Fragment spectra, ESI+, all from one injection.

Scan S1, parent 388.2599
	371.2294/999 [C16H35O9+ (NH3 lost)]
	388.2551/407 [C16H38NO9+ precursor]
	372.2304/296
	133.0872/219 [C6H13O3+ (*CCOCCOCCO)]
	283.1806/78
	89.0603/75 [C4H9O2+ (*CCOCCO)]
	177.1125/70 [C8H17O4+ (*CCOCCOCCOCCO)]
	160.0524/64
	225.0417/56
	178.1180/54
	373.2284/51
	327.2046/38
	283.1448/33
	328.9887/33
	177.8243/32
	372.8701/22
	293.0068/21
	372.9259/14
Call: Likely Octaethylene glycol, OCCOCCOCCOCCOCCOCCOCCOCCO (C16H34O9, [M+NH4]+). (p = 0.87). Eluted at 2.4 min.
Chance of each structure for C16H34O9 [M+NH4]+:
  Octaethylene glycol, OCCOCCOCCOCCOCCOCCOCCOCCO (87%)
  not listed (13%)

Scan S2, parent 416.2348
	216.1244/999 [C10H18NO4+]
	202.1071/457 [C9H16NO4+]
	123.1155/268
	300.9696/220
	161.0650/193
	344.9048/191
	159.0774/163
	326.9500/143
	346.1368/143
	242.1398/138 [C12H20NO4+]
	238.1837/124 [C14H24NO2+]
	332.9252/120
	334.9407/117
	176.0854/111
	257.0749/107
	124.1288/105
	335.9195/94
	241.1438/88 [C13H21O4+]
Call: Likely formula C20H33NO8 ([M+H]+, ion C20H34NO8+). This scan alone may not settle the call. (p = 0.72). Eluted at 2.5 min.
Chance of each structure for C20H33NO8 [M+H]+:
  COC(=O)CCC(=O)OCCN1C(C)(C)CC(OC(=O)CCC(=O)O)CC1(C)C (in silico) (13%)
  not listed (87%)

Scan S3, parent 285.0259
	156.0134/999 [C6H6NO2S+]
	108.0483/193
	123.1125/105
	156.0442/98
	142.9831/91
	109.0456/84
	92.0470/74
	157.0098/64
	171.1014/64
	188.9798/51 [C7H6ClO2S+ (C3H4N4 lost)]
	98.1257/34
	162.9857/28
	221.9430/27
Call: [M+H]+ of C10H9ClN4O2S; best candidate, uncertain: Sulfaclozine, Nc1ccc(S(=O)(=O)Nc2cncc(Cl)n2)cc1. Likely class: Benzene and substituted derivatives. This scan alone may not settle the call. (p = 0.53). Eluted at 2.6 min.
Chance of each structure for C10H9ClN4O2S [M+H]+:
  Sulfaclozine, Nc1ccc(S(=O)(=O)Nc2cncc(Cl)n2)cc1 (53%)
  Sulfachloropyridazine, Nc1ccc(S(=O)(=O)Nc2ccc(Cl)nn2)cc1 (25%)
  not listed (22%)

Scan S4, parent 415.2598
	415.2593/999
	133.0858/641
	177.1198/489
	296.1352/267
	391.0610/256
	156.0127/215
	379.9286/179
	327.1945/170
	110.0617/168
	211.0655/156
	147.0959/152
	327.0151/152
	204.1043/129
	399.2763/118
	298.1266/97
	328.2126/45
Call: Ion formula C18H39O10+; adduct and structure open. This scan alone may not settle the call. Much of the strong signal is not assigned to this ion. Eluted at 2.6 min.

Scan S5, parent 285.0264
	156.0135/999 [C6H6NO2S+ (*S(=O)(=O)c1ccc(N)cc1)]
	157.0153/118
	108.0463/106 [C6H6NO+]
	92.0558/45
	158.0145/29
	251.1523/28
	141.0672/27
	135.0777/25
	124.0330/25
	225.1107/24
	268.1359/24
	283.1568/22
	235.0510/21
	170.0872/21
	239.2406/21
	265.2554/17
	127.1139/16
	249.1426/16
Call: Likely Sulfachloropyridazine, Nc1ccc(S(=O)(=O)Nc2ccc(Cl)nn2)cc1 (C10H9ClN4O2S, [M+H]+). Likely class: Benzene and substituted derivatives. (p = 0.86). Eluted at 2.6 min.
Chance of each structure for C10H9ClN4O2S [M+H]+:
  Sulfachloropyridazine, Nc1ccc(S(=O)(=O)Nc2ccc(Cl)nn2)cc1 (86%)
  Sulfaclozine, Nc1ccc(S(=O)(=O)Nc2cncc(Cl)n2)cc1 (4%)
  not listed (10%)

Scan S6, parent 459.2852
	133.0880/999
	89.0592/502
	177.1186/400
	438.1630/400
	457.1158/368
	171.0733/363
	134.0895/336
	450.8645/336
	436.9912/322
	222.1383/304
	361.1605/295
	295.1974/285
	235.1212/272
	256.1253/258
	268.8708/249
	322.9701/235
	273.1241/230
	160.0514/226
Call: [M+H]+ of C20H42O11; best candidate, uncertain: decaethylene glycol, OCCOCCOCCOCCOCCOCCOCCOCCOCCOCCO. Eluted at 2.7 min.

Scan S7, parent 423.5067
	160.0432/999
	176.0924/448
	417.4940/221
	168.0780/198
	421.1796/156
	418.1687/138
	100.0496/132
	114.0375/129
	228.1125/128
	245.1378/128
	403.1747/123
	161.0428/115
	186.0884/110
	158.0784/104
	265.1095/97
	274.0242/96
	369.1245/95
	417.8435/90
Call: Fragments with one fitting formula: 100.0496 C3H6N3O+. No formula scored well. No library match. Eluted at 2.8 min.

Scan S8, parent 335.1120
	335.1105/999 [C16H19N2O4S+ precursor]
	217.0640/951
	220.0451/646 [C11H10NO2S+]
	116.0748/175
	160.0446/169 [C6H10NO2S+]
	317.0881/137
	204.0840/126
	128.0498/121 [C9H6N+]
	185.0734/111
	203.0923/105
	218.0677/103
	189.0728/102
	219.0637/92 [C12H11O4+]
	256.0802/89 [C15H14NOS+ (CH5NO3 lost)]
	203.0403/82
	272.0773/81 [C15H14NO2S+ (CH5NO2 lost)]
	289.0936/68
	307.1070/50
Call: Likely Penicillin G, CC1(C)SC2C(NC(=O)Cc3ccccc3)C(=O)N2C1C(=O)O or a close isomer (C16H18N2O4S, [M+H]+). This scan alone may not settle the call. (p = 0.73). Eluted at 2.9 min.
Chance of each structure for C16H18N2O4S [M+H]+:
  Penicillin G, CC1(C)SC2C(NC(=O)Cc3ccccc3)C(=O)N2C1C(=O)O (73%)
  benzylpenillic acid, CC1(C)SC2C(C(=O)O)N=C(Cc3ccccc3)N2C1C(=O)O (3%)
  not listed (24%)

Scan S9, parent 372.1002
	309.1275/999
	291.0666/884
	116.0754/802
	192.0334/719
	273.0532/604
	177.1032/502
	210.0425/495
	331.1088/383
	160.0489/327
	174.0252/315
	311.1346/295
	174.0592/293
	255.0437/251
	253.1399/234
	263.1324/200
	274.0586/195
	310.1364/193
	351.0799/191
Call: Candidate ion formulas, none certain: C16H17F3N3O2S+ 0.87. If right, neutral C16H16F3N3O2S, [M+H]+. Under C16H17F3N3O2S+: main product ions: 210.0425 C7H10F2NO2S+, 174.0592 C7H12NO2S+. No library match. Eluted at 2.9 min.

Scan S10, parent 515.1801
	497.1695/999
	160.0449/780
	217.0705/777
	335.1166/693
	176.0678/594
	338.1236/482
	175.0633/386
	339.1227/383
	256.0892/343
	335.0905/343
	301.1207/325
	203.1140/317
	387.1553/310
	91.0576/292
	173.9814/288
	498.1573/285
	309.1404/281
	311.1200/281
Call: Mass differences fit H2O to 497.1695, C6H12O6 to 335.1166. Candidate ion formulas, none certain: C21H31N4O9S+ 0.15; C25H31N4O4S2+ 0.10; C27H28N2NaO7+ 0.10. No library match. Eluted at 2.9 min.

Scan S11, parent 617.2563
	309.1286/999
	310.1323/181
	174.0580/152 [C7H12NO2S+]
	614.3437/125
	102.0380/91 [C4H8NS+]
	615.3525/81
	311.1293/73
	613.3755/65
	263.1348/63
	177.0742/58 [C11H13S+]
	274.9417/54
	202.1038/53
	353.1257/53
	267.1318/48
	136.0772/46 [C8H10NO+]
	253.1261/43
	220.9929/42
	308.1189/42
Call: Ion formula C30H41N4O6S2+; adduct and structure open. This scan alone may not settle the call. (p = 0.93). Eluted at 2.9 min.

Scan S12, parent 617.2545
	309.1274/999
	310.1256/232
	311.1376/143
	174.0575/109
	614.3389/90
	177.1075/89 [C7H17N2OS+]
	267.1103/79
	307.1488/64
	615.3456/63
	353.1195/58
	244.9264/52
	375.0803/52
	609.7643/52
	128.0544/50 [C6H10NS+]
	253.1216/50
	228.9123/49
	375.1024/45
	160.0439/45 [C6H10NO2S+]
Call: Ion formula C30H41N4O6S2+; adduct and structure open. This scan alone may not settle the call. (p = 0.92). Eluted at 3.0 min.

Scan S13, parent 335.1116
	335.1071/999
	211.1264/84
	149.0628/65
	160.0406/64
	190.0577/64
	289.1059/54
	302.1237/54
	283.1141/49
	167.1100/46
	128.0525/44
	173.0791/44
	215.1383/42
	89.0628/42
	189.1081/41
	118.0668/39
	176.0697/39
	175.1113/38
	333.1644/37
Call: Best ion formula, uncertain: C16H19N2O4S+. This scan alone may not settle the call. Eluted at 3.4 min.

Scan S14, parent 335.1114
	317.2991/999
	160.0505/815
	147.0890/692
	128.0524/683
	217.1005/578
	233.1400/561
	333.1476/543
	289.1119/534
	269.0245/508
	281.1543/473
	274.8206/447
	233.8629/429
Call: Best ion formula, uncertain: C16H19N2O4S+. This scan alone may not settle the call. Eluted at 3.5 min.

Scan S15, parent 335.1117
	217.0655/999 [C8H13N2O3S+]
	220.0435/338 [C11H10NO2S+]
	91.0575/168 [C4H11S+]
	143.0650/160 [C6H11N2S+]
	289.0913/142
	199.0493/117 [C11H7N2O2+]
	170.0833/108 [C8H12NO3+]
	203.0791/104
	160.0453/100
	172.0657/98
	290.1357/94
	130.0658/93 [C9H8N+]
	176.0633/93
	100.0367/89
	203.9580/87
	221.0511/83
	111.0887/82
	199.1247/75 [C13H15N2+]
Call: Likely Penicillin G, CC1(C)SC2C(NC(=O)Cc3ccccc3)C(=O)N2C1C(=O)O or a close isomer (C16H18N2O4S, [M+H]+). This scan alone may not settle the call. (p = 0.78). Eluted at 3.6 min.
Chance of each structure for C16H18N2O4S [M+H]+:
  Penicillin G, CC1(C)SC2C(NC(=O)Cc3ccccc3)C(=O)N2C1C(=O)O (40%)
  not listed (60%)

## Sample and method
Sample origin: Homo sapiens
MS platform: maXis
Preparation in this study: Extraction followed a lab SOP for saliva extraction; LC-MS/MS on a maXis instrument.
Study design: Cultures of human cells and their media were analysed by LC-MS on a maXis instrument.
Method: maXis
Material: cell culture
Data set: Human cell cultures
